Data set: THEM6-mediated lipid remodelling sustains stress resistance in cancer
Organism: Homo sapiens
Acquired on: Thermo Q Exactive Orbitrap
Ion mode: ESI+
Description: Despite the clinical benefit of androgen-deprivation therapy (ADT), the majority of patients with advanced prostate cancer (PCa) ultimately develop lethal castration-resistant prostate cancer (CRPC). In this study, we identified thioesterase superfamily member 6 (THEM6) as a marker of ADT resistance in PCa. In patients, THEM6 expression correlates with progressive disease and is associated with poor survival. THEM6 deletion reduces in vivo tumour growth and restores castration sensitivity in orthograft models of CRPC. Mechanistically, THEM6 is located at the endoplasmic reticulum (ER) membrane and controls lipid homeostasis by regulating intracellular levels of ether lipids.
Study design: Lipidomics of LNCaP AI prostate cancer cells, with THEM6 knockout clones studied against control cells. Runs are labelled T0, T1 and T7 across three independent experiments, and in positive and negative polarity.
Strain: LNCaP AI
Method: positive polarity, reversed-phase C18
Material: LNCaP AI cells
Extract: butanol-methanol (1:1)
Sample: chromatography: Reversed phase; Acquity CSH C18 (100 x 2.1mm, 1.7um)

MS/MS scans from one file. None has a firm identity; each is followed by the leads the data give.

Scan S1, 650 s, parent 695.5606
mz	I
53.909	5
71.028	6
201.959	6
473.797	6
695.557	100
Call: Reads as inorganic or metal-containing ion.

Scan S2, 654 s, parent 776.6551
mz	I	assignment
184.073	100	C5H15NO4P+
776.649	3	C44H91NO7P+ precursor
Call: Ion C44H91NO7P+, likely [M+H]+ of C44H90NO7P; structure open. A better scan would help confirm this.

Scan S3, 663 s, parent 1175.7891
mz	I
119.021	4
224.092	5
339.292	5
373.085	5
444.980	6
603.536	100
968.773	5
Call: Ion formula probably C63H117O15P2+. Some main peaks are unassigned, so the spectrum may be mixed.
